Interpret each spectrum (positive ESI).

Spectrum(Spectrum=1, ChargeState="1+", PrecMz=559.4874, mz_values=[57.0705,69.0706,74.0970,81.0705,83.0859,89.0600,93.0702,95.0860,107.0859,109.1015,119.0857,121.1013,123.1170,133.1012,135.1169,137.1330,149.1325,163.1479,191.1794,192.1828,205.1949,217.0881], intensity_values=[3,4,10,6,3,2,3,18,6,18,3,9,5,3,17,4,15,5,100,14,11,5], annotation=["","C5H9+","","C6H9+","","","","C7H11+","C8H11+","C8H13+","","","C9H15+","","C10H15+","","C11H17+","C12H19+","C14H23+","","C15H25+",""])
Assignment: Best ion formula, uncertain: C40H63O+. Another ion of the same compound would help confirm this. Confidence 0.66. Observed at 657 s.

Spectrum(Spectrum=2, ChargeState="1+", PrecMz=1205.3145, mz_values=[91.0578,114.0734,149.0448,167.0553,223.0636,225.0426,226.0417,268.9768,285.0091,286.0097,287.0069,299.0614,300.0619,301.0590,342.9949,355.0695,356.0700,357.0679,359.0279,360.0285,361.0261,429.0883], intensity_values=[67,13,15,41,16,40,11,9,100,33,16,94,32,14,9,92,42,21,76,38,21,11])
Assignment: Likely siloxane background ion. Confidence 0.95. Observed at 658 s.

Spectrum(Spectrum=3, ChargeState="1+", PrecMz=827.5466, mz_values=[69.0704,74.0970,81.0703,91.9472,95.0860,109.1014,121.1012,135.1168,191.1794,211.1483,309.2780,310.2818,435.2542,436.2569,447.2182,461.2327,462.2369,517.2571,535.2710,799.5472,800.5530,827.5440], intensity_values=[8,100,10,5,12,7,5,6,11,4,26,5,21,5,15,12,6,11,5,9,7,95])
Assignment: By mass alone: 135.1168 C10H15+, 109.1014 C8H13+, 95.0860 C7H11+, 81.0703 C6H9+, 74.0970 C4H12N+, 69.0704 C5H9+. Observed at 674 s.

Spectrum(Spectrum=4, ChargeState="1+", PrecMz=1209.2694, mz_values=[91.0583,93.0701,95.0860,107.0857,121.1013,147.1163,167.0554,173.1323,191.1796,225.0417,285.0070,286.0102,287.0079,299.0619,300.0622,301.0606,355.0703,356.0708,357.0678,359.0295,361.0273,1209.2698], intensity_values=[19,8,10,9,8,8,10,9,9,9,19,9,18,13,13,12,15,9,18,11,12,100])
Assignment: By mass alone: 173.1323 C13H17+, 107.0857 C8H11+, 95.0860 C7H11+, 93.0701 C7H9+. Observed at 676 s.

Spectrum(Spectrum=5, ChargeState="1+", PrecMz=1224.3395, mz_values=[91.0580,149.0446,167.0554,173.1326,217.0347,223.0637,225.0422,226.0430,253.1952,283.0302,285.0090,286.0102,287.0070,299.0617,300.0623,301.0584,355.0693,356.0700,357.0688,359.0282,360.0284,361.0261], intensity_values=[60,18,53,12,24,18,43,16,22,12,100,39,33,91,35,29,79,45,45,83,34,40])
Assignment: Likely siloxane background ion. Confidence 0.95. Observed at 682 s.

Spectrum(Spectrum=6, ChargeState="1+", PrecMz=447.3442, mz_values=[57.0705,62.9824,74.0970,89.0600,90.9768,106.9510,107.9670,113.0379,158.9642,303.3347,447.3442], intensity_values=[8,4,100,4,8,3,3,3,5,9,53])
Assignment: The ion is C26H48NaO4+. Another ion of the same compound would help confirm this. Some main peaks are unassigned, so the spectrum may be mixed. Observed at 688 s.

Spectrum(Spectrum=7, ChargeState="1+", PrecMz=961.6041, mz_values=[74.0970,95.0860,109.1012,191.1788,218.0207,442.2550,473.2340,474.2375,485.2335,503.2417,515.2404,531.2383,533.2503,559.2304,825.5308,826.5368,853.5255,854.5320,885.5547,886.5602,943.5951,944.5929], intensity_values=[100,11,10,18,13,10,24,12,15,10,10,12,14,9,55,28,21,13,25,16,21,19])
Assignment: Precursor loses H2O to 943.5951. By mass alone: 109.1012 C8H13+, 95.0860 C7H11+, 74.0970 C4H12N+. Observed at 693 s.

Spectrum(Spectrum=8, ChargeState="1+", PrecMz=925.5442, mz_values=[74.0969,191.1790,421.2397,476.2565,477.2646,478.2673,493.2585,499.2490,503.2426,515.2421,516.2460,520.2462,521.2542,522.2576,543.2358,559.2341,571.2327,572.2338,588.2354,799.5518,800.5551,801.5607], intensity_values=[39,7,8,9,33,11,10,18,15,36,11,10,100,34,11,8,16,9,13,44,28,7], annotation=["C4H12N+","C14H23+","C28H29N4+","","","","","","","","","","","","C31H36NaO7+","","C33H32N4NaO4+","","","","",""])
Assignment: Tentatively C=Cc1c(C)c2cc3nc(c4c5nc(cc6[nH]c(cc1[nH]2)c(C)c6CC)C(C)=C5C(=O)OC4(O)C(=O)OC)C(CCC(=O)OCC=C(C)CCCC(C)CCCC(C)CCCC(C)C)C3C or a related isomer (C55H74N4O7, [M+Na]+). Likely class: Tetrapyrroles and derivatives. Another ion of the same compound would help confirm this. Confidence 0.55. Observed at 699 s.

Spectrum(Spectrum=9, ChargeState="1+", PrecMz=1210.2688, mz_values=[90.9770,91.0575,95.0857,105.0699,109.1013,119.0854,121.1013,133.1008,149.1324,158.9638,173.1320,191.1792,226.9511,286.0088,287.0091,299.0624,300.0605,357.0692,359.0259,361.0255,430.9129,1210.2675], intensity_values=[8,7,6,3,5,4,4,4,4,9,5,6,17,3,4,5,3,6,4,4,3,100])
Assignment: By mass alone: 149.1324 C11H17+, 119.0854 C9H11+, 109.1013 C8H13+, 105.0699 C8H9+, 95.0857 C7H11+. Observed at 708 s.

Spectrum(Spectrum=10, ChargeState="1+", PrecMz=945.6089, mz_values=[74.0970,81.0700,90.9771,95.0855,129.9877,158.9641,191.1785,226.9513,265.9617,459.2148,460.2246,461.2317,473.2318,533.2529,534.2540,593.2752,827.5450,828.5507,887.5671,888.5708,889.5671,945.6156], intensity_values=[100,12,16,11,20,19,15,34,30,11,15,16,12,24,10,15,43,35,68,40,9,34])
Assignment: By mass alone: 95.0855 C7H11+, 81.0700 C6H9+, 74.0970 C4H12N+. Observed at 717 s.

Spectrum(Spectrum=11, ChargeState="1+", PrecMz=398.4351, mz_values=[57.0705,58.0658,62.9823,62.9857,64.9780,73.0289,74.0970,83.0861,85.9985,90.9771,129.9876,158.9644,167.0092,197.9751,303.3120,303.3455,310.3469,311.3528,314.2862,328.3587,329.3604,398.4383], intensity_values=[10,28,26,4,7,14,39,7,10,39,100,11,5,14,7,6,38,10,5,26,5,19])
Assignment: By mass alone: 83.0861 C6H11+, 74.0970 C4H12N+, 73.0289 C3H5O2+. Observed at 727 s.

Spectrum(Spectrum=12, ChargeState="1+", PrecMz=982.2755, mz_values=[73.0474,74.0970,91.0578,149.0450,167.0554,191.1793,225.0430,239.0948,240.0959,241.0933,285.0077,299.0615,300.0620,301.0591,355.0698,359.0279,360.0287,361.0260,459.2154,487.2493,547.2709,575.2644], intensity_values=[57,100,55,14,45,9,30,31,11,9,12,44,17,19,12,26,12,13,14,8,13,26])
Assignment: Likely siloxane background ion. Confidence 0.95. Observed at 735 s.

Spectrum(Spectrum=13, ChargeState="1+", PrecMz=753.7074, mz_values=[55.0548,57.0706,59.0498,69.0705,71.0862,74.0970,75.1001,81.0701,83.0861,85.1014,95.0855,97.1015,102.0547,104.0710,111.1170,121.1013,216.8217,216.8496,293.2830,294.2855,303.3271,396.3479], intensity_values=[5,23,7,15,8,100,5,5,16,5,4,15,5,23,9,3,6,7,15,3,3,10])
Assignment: By mass alone: 111.1170 C8H15+, 104.0710 C4H10NO2+, 97.1015 C7H13+, 83.0861 C6H11+, 74.0970 C4H12N+, 55.0548 C4H7+. Candidate ion formulas, none certain: C46H93N2O5+, score 0.25. Observed at 760 s.

Spectrum(Spectrum=14, ChargeState="1+", PrecMz=726.6961, mz_values=[55.0549,57.0705,60.0451,67.0548,69.0704,71.0861,74.0970,81.0705,83.0859,86.0603,93.0700,95.0862,97.1012,107.0860,109.1012,266.2839,278.2840,296.2948,297.2970,314.3058,708.6844,709.6892], intensity_values=[8,19,100,10,14,8,42,15,12,11,10,16,9,9,9,10,33,58,13,22,18,8], annotation=["C4H7+","C4H9+","C2H6NO+","C5H7+","C5H9+","C5H11+","C4H12N+","C6H9+","C6H11+","C4H8NO+","C7H9+","C7H11+","C7H13+","C8H11+","C8H13+","C18H36N+","C19H36N+","C19H38NO+","","C19H40NO2+","",""])
Assignment: Best ion formula, uncertain: C45H92NO5+. Confidence 0.61. Observed at 778 s.

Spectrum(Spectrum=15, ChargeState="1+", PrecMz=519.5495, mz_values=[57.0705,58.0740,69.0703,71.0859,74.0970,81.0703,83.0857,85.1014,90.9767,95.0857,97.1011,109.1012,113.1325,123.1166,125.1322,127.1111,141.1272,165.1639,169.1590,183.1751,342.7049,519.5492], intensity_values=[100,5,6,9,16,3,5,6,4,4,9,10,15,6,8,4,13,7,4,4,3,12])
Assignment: By mass alone: 165.1639 C12H21+, 141.1272 C9H17O+, 125.1322 C9H17+, 123.1166 C9H15+, 113.1325 C8H17+, 109.1012 C8H13+, 97.1011 C7H13+, 85.1014 C6H13+, 74.0970 C4H12N+, 71.0859 C5H11+, 69.0703 C5H9+. Observed at 803 s.

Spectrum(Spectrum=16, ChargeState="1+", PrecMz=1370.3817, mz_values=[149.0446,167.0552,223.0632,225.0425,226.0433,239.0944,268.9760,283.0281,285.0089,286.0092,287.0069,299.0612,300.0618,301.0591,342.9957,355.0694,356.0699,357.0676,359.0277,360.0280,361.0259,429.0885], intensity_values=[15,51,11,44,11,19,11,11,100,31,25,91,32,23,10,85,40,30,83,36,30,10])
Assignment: Likely siloxane background ion. Confidence 0.95. Observed at 810 s.

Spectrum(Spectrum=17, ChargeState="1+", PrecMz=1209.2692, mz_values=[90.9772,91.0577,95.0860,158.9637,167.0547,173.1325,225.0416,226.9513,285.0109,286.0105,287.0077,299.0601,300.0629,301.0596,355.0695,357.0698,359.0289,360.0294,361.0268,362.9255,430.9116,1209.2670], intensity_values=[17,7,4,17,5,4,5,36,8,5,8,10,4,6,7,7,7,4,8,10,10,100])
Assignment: By mass alone: 173.1325 C13H17+, 95.0860 C7H11+. Observed at 811 s.

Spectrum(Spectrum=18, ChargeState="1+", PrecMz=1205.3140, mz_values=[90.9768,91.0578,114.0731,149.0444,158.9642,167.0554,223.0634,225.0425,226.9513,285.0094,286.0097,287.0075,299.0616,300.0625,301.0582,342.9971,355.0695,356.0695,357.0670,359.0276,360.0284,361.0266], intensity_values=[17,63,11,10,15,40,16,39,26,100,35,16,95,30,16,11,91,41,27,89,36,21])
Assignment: Likely siloxane background ion. Confidence 0.95. Observed at 813 s.

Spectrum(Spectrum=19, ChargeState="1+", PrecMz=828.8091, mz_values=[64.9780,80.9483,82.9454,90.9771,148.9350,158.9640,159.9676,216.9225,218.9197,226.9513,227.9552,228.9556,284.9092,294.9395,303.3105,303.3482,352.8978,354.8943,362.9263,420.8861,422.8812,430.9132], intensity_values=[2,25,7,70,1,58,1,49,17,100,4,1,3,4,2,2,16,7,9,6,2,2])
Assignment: Reads as salt cluster ion (C11H11O22ClNa13+). Confidence 0.81. Observed at 815 s.

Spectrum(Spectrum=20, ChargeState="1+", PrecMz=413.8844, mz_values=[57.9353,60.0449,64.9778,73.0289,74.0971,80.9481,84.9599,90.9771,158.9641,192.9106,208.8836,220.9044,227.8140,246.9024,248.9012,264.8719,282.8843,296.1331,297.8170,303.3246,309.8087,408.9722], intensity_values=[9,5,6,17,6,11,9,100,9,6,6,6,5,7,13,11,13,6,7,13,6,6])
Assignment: Likely inorganic or metal-containing ion. Confidence 0.65. Observed at 817 s.

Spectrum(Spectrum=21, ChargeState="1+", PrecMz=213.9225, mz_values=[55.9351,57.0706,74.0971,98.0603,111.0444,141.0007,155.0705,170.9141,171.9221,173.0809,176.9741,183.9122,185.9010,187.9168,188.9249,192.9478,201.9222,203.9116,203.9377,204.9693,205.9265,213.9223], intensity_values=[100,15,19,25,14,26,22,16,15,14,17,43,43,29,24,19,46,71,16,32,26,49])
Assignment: Likely inorganic or metal-containing ion. Confidence 0.80. Observed at 854 s.

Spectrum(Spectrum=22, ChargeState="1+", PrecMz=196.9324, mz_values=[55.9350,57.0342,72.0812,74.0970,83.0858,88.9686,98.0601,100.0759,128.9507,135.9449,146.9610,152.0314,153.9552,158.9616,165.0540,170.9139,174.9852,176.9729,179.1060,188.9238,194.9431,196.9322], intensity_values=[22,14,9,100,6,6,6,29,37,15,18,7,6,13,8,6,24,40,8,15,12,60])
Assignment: No confident match or formula. Observed at 855 s.

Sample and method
Source given for the study: environmental samples
MS platform: Q Exactive HF
Preparation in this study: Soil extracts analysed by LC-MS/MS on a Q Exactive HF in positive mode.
Method: positive mode LC-MS/MS, Q Exactive HF
Setting: forest
Material: forest soil
Project: Tuebingen Forest Soil Meta-Metabolome
Tags: Soil, Meta-Metabolome
MassIVE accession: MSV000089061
